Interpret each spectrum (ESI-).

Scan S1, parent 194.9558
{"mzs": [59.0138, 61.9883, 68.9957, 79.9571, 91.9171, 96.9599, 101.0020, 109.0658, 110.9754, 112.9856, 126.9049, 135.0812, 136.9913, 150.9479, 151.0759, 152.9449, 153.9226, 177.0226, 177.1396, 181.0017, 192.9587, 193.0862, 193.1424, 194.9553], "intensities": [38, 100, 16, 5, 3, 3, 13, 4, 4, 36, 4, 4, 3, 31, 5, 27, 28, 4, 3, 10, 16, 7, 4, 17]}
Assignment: Neutral losses: C2H2O to 152.9449. No formula scored well. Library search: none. Elutes at 768 s. CE 30.

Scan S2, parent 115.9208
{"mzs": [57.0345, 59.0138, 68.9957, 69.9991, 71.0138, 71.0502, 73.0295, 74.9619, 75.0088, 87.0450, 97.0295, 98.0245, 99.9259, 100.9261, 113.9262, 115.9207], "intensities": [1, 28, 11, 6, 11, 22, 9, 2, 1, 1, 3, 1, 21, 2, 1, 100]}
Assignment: No formula scored well. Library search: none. Elutes at 768 s. CE 30.

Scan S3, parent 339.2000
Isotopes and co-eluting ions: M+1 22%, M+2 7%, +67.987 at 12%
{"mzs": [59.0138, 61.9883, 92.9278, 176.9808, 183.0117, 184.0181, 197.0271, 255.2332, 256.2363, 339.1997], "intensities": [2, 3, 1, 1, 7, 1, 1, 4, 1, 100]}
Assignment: Likely magnesium adduct ion: MgC15H32O5Na-. (p = 0.66). Elutes at 769 s. CE 30.

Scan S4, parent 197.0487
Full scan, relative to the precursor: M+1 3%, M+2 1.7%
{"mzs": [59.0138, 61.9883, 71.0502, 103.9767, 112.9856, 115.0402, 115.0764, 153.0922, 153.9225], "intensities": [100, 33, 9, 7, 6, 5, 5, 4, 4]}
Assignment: Low-mass fragments fit 71.0502 C4H7O-, 59.0138 C2H3O2-. No formula scored well. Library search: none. Elutes at 769 s. CE 30.

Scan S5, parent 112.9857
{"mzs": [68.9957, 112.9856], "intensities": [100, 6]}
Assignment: Tentatively Trifluoroacetic acid, O=C(O)C(F)(F)F (C2HF3O2, [M-H]-). (p = 0.54). Elutes at 769 s. CE 30.
Assigned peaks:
  112.9856: precursor
  68.9957: CF3- loss of CO2
Possible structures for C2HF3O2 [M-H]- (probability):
  54% Trifluoroacetic acid, O=C(O)C(F)(F)F
  10% 2,2-difluoro-2-hydroxyacetyl fluoride, O=C(F)C(O)(F)F
  5% difluoromethyl carbonofluoridate, O=C(F)OC(F)F
  31% not listed

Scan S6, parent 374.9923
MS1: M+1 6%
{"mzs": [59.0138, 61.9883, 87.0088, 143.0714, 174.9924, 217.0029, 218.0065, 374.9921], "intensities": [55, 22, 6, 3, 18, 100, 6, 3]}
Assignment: Low-mass fragments fit 87.0088 C3H3O3-, 59.0138 C2H3O2-. No formula scored well. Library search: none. Elutes at 769 s. CE 30.

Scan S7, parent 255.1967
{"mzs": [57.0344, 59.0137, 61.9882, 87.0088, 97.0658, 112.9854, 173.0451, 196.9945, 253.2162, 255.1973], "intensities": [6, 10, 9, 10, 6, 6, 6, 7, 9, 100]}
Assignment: Tentative composition C15H27O3-. This spectrum alone may not be enough to confirm it. The spectrum may be mixed. Elutes at 769 s. CE 30.

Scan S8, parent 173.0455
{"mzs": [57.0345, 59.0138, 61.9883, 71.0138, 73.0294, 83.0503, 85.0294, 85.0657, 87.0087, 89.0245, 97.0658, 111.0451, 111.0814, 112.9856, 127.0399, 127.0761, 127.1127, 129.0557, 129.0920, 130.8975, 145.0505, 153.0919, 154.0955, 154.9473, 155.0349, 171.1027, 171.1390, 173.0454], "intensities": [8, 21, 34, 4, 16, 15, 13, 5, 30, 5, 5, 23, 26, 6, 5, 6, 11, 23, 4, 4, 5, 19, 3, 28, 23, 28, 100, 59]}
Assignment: Tentative composition C7H9O5-. The spectrum may be mixed. Elutes at 769 s. CE 30.

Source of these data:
Source: Homo sapiens
Acquired on: Thermo Q Exactive Orbitrap
Preparation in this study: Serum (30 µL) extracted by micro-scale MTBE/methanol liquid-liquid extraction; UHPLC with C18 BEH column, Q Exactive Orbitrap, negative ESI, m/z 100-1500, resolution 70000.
Sample: material: blood serum; clinical group: healthy control; treatment: C; sample source: Blood serum; chromatography: Reversed phase; ACQUITY UPLC BEH C18 (50 x 2.1 mm, 1.7 µm)
Dataset: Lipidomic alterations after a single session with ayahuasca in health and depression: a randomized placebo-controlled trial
